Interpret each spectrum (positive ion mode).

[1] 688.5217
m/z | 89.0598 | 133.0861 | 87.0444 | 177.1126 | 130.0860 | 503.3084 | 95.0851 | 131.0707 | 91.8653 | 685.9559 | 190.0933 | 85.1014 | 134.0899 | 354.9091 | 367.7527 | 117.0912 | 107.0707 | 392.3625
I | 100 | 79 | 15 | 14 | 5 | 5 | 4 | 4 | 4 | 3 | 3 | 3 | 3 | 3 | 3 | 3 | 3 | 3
Ion C34H74NO12+, likely [M+NH4]+ of C34H70O12; structure open. Likely class: Organooxygen compounds. (p = 0.87). Elutes at 635 s.
Possible structures for C34H70O12 [M+NH4]+ (probability): CCCCCCCCCCCCOCCOCCOCCOCCOCCOCCOCCOCCOCCOCCOCCO (0.36) | CCCCCCCCCCC(C)OCCOCCOCCOCCOCCOCCOCCOCCOCCOCCOCCO (in silico) (0.04) | none of these (0.60)
Peaks: 177.1126 = C8H17O4+ | 133.0861 = C6H13O3+ | 89.0598 = C4H9O2+ | 87.0444 = C4H7O2+

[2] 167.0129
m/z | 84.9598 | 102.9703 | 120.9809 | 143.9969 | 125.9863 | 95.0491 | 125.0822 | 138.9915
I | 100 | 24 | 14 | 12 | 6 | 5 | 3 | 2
Likely inorganic or metal-containing ion. (p = 0.80). Elutes at 587 s.

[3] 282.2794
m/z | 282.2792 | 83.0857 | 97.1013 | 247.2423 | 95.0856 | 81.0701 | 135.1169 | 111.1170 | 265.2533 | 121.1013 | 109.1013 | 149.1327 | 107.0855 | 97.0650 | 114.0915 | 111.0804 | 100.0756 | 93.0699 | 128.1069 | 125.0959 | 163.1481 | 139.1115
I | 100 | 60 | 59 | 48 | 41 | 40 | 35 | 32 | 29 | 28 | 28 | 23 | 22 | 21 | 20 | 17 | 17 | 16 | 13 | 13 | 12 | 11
A weak lead: FA 18:1 amide, C18H35NO, [M+H]+. (p = 0.52). Elutes at 611 s.
Peaks: 282.2792 = C18H36NO+ precursor | 265.2533 = C18H33O+ loss of NH3 | 247.2423 = C18H31+ loss of H2O + NH3 | 149.1327 = C11H17+ | 139.1115 = C9H15O+ | 135.1169 = C10H15+ | 128.1069 = C7H14NO+ | 125.0959 = C8H13O+ | 121.1013 = C9H13+ | 114.0915 = C6H12NO+ | 111.1170 = C8H15+ | 111.0804 = C7H11O+ | 109.1013 = C8H13+ | 107.0855 = C8H11+ | 100.0756 = C5H10NO+ | 97.1013 = C7H13+ | 97.0650 = C6H9O+ | 95.0856 = C7H11+ | 93.0699 = C7H9+ | 83.0857 = C6H11+ | 81.0701 = C6H9+

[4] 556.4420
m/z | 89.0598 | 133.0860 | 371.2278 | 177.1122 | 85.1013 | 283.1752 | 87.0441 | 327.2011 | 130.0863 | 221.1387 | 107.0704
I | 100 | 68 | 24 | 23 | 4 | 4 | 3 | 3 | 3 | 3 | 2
[M+NH4]+ of C28H58O9; probably Octaethylene glycol monododecyl ether, CCCCCCCCCCCCOCCOCCOCCOCCOCCOCCOCCOCCO or a near isomer. Likely class: Organooxygen compounds. (p = 0.74). Elutes at 648 s.
Possible structures for C28H58O9 [M+NH4]+ (probability): Octaethylene glycol monododecyl ether, CCCCCCCCCCCCOCCOCCOCCOCCOCCOCCOCCOCCO (0.74) | none of these (0.26)
Peaks: 371.2278 = C16H35O9+ | 177.1122 = C8H17O4+ | 133.0860 = C6H13O3+ | 89.0598 = C4H9O2+ | 85.1013 = C6H13+

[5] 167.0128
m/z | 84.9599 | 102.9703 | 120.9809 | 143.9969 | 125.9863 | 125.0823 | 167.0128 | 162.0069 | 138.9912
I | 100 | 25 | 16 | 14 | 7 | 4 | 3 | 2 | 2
Likely inorganic or metal-containing ion. (p = 0.80). Elutes at 593 s.

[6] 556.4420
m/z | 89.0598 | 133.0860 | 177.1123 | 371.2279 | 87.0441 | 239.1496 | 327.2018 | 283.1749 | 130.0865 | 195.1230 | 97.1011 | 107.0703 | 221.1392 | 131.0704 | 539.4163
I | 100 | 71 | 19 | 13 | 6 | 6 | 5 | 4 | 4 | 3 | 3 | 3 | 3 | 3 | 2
[M+NH4]+ of C28H58O9; probably Octaethylene glycol monododecyl ether, CCCCCCCCCCCCOCCOCCOCCOCCOCCOCCOCCOCCO or a near isomer. (p = 0.70). Elutes at 637 s.
Possible structures for C28H58O9 [M+NH4]+ (probability): Octaethylene glycol monododecyl ether, CCCCCCCCCCCCOCCOCCOCCOCCOCCOCCOCCOCCO (0.70) | none of these (0.30)
Peaks: 371.2279 = C16H35O9+ | 327.2018 = C14H31O8+ | 283.1749 = C12H27O7+ | 239.1496 = C10H23O6+ | 177.1123 = C8H17O4+ | 133.0860 = C6H13O3+ | 89.0598 = C4H9O2+ | 87.0441 = C4H7O2+

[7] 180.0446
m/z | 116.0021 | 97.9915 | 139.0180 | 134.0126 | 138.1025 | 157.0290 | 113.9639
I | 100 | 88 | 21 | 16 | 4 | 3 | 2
Reads as calcium adduct ion (CaC6H10N3O+). (p = 0.79). Elutes at 584 s.

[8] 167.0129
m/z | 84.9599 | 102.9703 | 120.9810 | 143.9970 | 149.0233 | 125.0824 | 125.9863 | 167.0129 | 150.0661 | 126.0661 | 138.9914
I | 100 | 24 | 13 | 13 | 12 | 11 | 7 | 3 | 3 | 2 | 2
Likely inorganic or metal-containing ion. (p = 0.80). Elutes at 609 s.

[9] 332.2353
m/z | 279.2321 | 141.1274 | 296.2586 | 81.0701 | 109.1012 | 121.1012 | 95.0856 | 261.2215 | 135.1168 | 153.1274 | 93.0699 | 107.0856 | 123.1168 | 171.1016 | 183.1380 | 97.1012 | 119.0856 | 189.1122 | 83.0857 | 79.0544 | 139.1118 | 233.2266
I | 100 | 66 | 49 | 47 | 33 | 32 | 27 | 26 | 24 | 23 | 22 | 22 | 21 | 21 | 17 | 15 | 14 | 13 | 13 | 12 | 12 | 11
Neutral losses: HCl to 296.2586. Small ions: 153.1274 C10H17O+, 141.1274 C9H17O+, 139.1118 C9H15O+, 135.1168 C10H15+, 123.1168 C9H15+, 121.1012 C9H13+, 119.0856 C9H11+, 109.1012 C8H13+, 107.0856 C8H11+, 97.1012 C7H13+, 95.0856 C7H11+, 93.0699 C7H9+, 83.0857 C6H11+, 81.0701 C6H9+, 79.0544 C6H7+. Formula: undetermined. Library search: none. Elutes at 630 s.

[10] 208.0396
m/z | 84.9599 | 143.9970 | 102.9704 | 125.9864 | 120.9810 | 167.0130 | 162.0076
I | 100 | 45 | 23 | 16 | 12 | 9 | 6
Reads as calcium adduct ion (CaC7H10N3O2+). (p = 0.80). Elutes at 579 s.

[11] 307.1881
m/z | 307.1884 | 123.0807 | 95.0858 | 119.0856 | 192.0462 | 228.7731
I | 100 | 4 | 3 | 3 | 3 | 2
Ion formula probably C16H28NaO4+. (p = 0.62). Elutes at 600 s.
Possible structures for C16H28O4 [M+Na]+ (probability): CC1CC2CCC(C1)C(C)(C=CC(O)C(C)(C)O)OO2 (0.14) | none of these (0.86)
Peaks: 307.1884 = C16H28NaO4+ precursor | 123.0807 = C8H11O+ | 119.0856 = C9H11+ | 95.0858 = C7H11+

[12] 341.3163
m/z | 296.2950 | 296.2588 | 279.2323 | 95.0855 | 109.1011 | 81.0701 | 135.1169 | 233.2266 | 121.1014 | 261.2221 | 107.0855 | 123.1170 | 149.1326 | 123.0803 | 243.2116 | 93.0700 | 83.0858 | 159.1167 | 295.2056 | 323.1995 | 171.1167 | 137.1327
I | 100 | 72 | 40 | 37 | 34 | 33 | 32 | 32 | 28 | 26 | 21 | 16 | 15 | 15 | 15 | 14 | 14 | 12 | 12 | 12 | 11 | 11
Neutral losses: CH3NO to 296.2950, C2H7N to 296.2588. Formula candidates: C20H41N2O2+ (score 0.88, explains 78%). If right, neutral C20H40N2O2, [M+H]+. If C20H41N2O2+: fragment formulas: 296.2950 C19H38NO+, 296.2588 C18H34NO2+, 233.2266 C17H29+, 171.1167 C13H15+, 159.1167 C12H15+, 149.1326 C11H17+, 137.1327 C10H17+, 135.1169 C10H15+, 123.1170 C9H15+, 123.0803 C8H11O+, 121.1014 C9H13+, 109.1011 C8H13+, 107.0855 C8H11+, 95.0855 C7H11+, 93.0700 C7H9+, 83.0858 C6H11+, 81.0701 C6H9+. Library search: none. Elutes at 625 s.

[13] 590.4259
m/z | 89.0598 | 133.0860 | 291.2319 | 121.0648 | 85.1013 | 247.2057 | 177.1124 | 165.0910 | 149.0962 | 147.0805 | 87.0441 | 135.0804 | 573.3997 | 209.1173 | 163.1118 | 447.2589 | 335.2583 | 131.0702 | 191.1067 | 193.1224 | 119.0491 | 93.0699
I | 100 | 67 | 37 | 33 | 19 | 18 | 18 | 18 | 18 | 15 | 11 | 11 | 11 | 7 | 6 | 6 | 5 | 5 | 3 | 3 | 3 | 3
Tentatively CCCCCCCCCc1ccc(OCCOCCOCCOCCOCCOCCOCCOCCO)cc1 or a related isomer (C31H56O9, [M+NH4]+). Likely class: Phenol ethers. (p = 0.52). Elutes at 644 s.
Possible structures for C31H56O9 [M+NH4]+ (probability): CCCCCCCCCc1ccc(OCCOCCOCCOCCOCCOCCOCCOCCO)cc1 (0.30) | CCCCCCC(C)(C)c1ccc(OCCOCCOCCOCCOCCOCCOCCOCCO)cc1 (0.20) | none of these (0.50)
Peaks: 573.3997 = C31H57O9+ loss of NH3 | 447.2589 = C22H39O9+ | 291.2319 = C19H31O2+ | 247.2057 = C17H27O+ | 209.1173 = C12H17O3+ | 165.0910 = C10H13O2+ | 163.1118 = C11H15O+ | 149.0962 = C10H13O+ | 147.0805 = C10H11O+ | 135.0804 = C9H11O+ | 131.0702 = C6H11O3+ | 121.0648 = C8H9O+ | 87.0441 = C4H7O2+ | 85.1013 = C6H13+

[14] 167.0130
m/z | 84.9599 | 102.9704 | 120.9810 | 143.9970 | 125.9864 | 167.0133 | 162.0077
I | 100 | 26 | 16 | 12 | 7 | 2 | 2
Likely inorganic or metal-containing ion. (p = 0.80). Elutes at 582 s.

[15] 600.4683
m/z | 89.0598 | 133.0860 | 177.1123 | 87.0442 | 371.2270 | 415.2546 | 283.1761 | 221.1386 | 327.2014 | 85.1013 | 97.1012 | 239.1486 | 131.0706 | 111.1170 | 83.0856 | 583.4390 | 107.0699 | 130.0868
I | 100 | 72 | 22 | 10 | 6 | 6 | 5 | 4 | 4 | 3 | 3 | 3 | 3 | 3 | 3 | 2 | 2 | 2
[M+NH4]+ of C30H62O10; probably Polidocanol, CCCCCCCCCCCCOCCOCCOCCOCCOCCOCCOCCOCCOCCO or a near isomer. Likely class: Organooxygen compounds. (p = 0.86). Elutes at 637 s.
Possible structures for C30H62O10 [M+NH4]+ (probability): Polidocanol, CCCCCCCCCCCCOCCOCCOCCOCCOCCOCCOCCOCCOCCO (0.86) | none of these (0.14)
Peaks: 415.2546 = C18H39O10+ | 371.2270 = C16H35O9+ | 283.1761 = C12H27O7+ | 221.1386 = C10H21O5+ | 177.1123 = C8H17O4+ | 133.0860 = C6H13O3+ | 89.0598 = C4H9O2+ | 87.0442 = C4H7O2+

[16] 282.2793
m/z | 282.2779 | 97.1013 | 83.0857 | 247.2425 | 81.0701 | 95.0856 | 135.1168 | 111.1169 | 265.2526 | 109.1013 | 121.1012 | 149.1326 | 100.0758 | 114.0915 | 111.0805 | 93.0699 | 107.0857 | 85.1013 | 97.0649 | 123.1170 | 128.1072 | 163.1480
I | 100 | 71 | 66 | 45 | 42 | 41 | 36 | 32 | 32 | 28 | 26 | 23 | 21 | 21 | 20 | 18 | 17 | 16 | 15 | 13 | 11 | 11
A weak lead: FA 18:1 amide, C18H35NO, [M+H]+. (p = 0.52). Elutes at 624 s.
Peaks: 282.2779 = C18H36NO+ precursor | 265.2526 = C18H33O+ loss of NH3 | 247.2425 = C18H31+ loss of H2O + NH3 | 149.1326 = C11H17+ | 135.1168 = C10H15+ | 128.1072 = C7H14NO+ | 123.1170 = C9H15+ | 121.1012 = C9H13+ | 114.0915 = C6H12NO+ | 111.1169 = C8H15+ | 111.0805 = C7H11O+ | 109.1013 = C8H13+ | 107.0857 = C8H11+ | 100.0758 = C5H10NO+ | 97.1013 = C7H13+ | 97.0649 = C6H9O+ | 95.0856 = C7H11+ | 93.0699 = C7H9+ | 85.1013 = C6H13+ | 83.0857 = C6H11+ | 81.0701 = C6H9+

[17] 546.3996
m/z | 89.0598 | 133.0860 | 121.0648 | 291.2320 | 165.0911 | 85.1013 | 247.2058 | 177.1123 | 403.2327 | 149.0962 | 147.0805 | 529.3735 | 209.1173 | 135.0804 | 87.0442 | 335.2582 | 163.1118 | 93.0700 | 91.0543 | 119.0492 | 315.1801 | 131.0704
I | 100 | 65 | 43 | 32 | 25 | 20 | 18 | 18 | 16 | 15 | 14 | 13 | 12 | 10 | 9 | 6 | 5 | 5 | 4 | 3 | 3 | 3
Tentatively CCCCCCCCCc1ccc(OCCOCCOCCOCCOCCOCCOCCO)cc1 or a related isomer (C29H52O8, [M+NH4]+). (p = 0.52). Elutes at 645 s.
Possible structures for C29H52O8 [M+NH4]+ (probability): CCCCCCCCCc1ccc(OCCOCCOCCOCCOCCOCCOCCO)cc1 (0.22) | CCCCCCC(C)(C)c1ccc(OCCOCCOCCOCCOCCOCCOCCO)cc1 (0.18) | none of these (0.60)
Peaks: 529.3735 = C29H53O8+ loss of NH3 | 403.2327 = C20H35O8+ | 291.2320 = C19H31O2+ | 247.2058 = C17H27O+ | 209.1173 = C12H17O3+ | 165.0911 = C10H13O2+ | 163.1118 = C11H15O+ | 149.0962 = C10H13O+ | 147.0805 = C10H11O+ | 135.0804 = C9H11O+ | 121.0648 = C8H9O+ | 93.0700 = C7H9+ | 87.0442 = C4H7O2+ | 85.1013 = C6H13+

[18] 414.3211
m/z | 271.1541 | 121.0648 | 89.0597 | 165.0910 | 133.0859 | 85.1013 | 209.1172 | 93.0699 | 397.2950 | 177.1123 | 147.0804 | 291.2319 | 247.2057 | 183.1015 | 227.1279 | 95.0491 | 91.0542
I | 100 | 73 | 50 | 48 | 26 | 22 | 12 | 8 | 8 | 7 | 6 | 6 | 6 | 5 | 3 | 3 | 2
Ion C23H44NO5+, likely [M+NH4]+ of C23H40O5; structure open. (p = 1.00). Elutes at 644 s.
Possible structures for C23H40O5 [M+NH4]+ (probability): CCCCCCC(C)(C)c1ccc(OCCOCCOCCOCCO)cc1 (0.30) | none of these (0.70)
Peaks: 397.2950 = C23H41O5+ loss of NH3 | 271.1541 = C14H23O5+ | 209.1172 = C12H17O3+ | 183.1015 = C10H15O3+ | 165.0910 = C10H13O2+ | 147.0804 = C10H11O+ | 121.0648 = C8H9O+ | 93.0699 = C7H9+ | 85.1013 = C6H13+

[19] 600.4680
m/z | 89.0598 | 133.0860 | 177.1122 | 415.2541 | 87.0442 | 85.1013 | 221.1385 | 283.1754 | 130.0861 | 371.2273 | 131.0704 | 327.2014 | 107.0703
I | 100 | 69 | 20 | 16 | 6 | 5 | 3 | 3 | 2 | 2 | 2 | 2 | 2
[M+NH4]+ of C30H62O10; probably Polidocanol, CCCCCCCCCCCCOCCOCCOCCOCCOCCOCCOCCOCCOCCO or a near isomer. Likely class: Organooxygen compounds. (p = 0.86). Elutes at 646 s.
Possible structures for C30H62O10 [M+NH4]+ (probability): Polidocanol, CCCCCCCCCCCCOCCOCCOCCOCCOCCOCCOCCOCCOCCO (0.86) | none of these (0.14)
Peaks: 415.2541 = C18H39O10+ | 177.1122 = C8H17O4+ | 133.0860 = C6H13O3+ | 89.0598 = C4H9O2+ | 87.0442 = C4H7O2+ | 85.1013 = C6H13+

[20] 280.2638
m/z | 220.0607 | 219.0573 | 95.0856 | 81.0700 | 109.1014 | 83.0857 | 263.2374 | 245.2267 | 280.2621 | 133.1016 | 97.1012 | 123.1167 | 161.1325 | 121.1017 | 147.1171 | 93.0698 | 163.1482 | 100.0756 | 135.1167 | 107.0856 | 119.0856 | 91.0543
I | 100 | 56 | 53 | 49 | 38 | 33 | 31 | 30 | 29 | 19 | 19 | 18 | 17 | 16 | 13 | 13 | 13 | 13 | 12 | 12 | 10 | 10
Composition C18H34NO+; not identified further. (p = 0.90). Elutes at 612 s.
Peaks: 280.2621 = C18H34NO+ precursor | 263.2374 = C18H31O+ loss of NH3 | 245.2267 = C18H29+ loss of H2O + NH3 | 163.1482 = C12H19+ | 147.1171 = C11H15+ | 135.1167 = C10H15+ | 133.1016 = C10H13+ | 123.1167 = C9H15+ | 121.1017 = C9H13+ | 119.0856 = C9H11+ | 109.1014 = C8H13+ | 107.0856 = C8H11+ | 100.0756 = C5H10NO+ | 97.1012 = C7H13+ | 95.0856 = C7H11+ | 93.0698 = C7H9+ | 91.0543 = C7H7+ | 83.0857 = C6H11+ | 81.0700 = C6H9+

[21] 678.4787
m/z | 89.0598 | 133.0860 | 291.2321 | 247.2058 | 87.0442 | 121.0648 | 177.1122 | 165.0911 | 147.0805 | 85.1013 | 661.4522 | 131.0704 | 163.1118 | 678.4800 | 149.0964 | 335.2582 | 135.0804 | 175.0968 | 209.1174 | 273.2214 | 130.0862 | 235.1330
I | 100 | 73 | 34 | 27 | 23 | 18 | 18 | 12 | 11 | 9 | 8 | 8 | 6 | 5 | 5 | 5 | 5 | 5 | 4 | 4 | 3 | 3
Tentatively CCCCCCCCCc1ccc(OCCOCCOCCOCCOCCOCCOCCOCCOCCOCCO)cc1 or a related isomer (C35H64O11, [M+NH4]+). Likely class: Phenol ethers. (p = 0.52). Elutes at 635 s.
Possible structures for C35H64O11 [M+NH4]+ (probability): CCCCCCCCCc1ccc(OCCOCCOCCOCCOCCOCCOCCOCCOCCOCCO)cc1 (0.18) | CCCCCCC(C)(C)c1ccc(OCCOCCOCCOCCOCCOCCOCCOCCOCCOCCO)cc1 (0.14) | CC(C)CC(C)CC(C)c1ccc(OCCOCCOCCOCCOCCOCCOCCOCCOCCOCCO)cc1 (0.06) | none of these (0.62)
Peaks: 678.4800 = C35H68NO11+ precursor | 661.4522 = C35H65O11+ loss of NH3 | 335.2582 = C21H35O3+ | 291.2321 = C19H31O2+ | 247.2058 = C17H27O+ | 209.1174 = C12H17O3+ | 177.1122 = C8H17O4+ | 175.0968 = C8H15O4+ | 165.0911 = C10H13O2+ | 163.1118 = C11H15O+ | 149.0964 = C10H13O+ | 147.0805 = C10H11O+ | 135.0804 = C9H11O+ | 133.0860 = C6H13O3+ | 131.0704 = C6H11O3+ | 121.0648 = C8H9O+ | 89.0598 = C4H9O2+ | 87.0442 = C4H7O2+ | 85.1013 = C6H13+

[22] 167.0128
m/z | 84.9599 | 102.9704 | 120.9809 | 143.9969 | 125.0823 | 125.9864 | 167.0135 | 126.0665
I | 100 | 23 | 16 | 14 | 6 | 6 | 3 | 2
Likely inorganic or metal-containing ion. (p = 0.80). Elutes at 604 s.

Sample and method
Source given for the study: environmental samples
MS platform: Q Exactive
Extract: solid phase extraction (PPL), methanol
Method: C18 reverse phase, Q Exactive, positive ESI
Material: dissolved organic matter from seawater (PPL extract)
Dataset: Lab ETNP 2017 and 2018
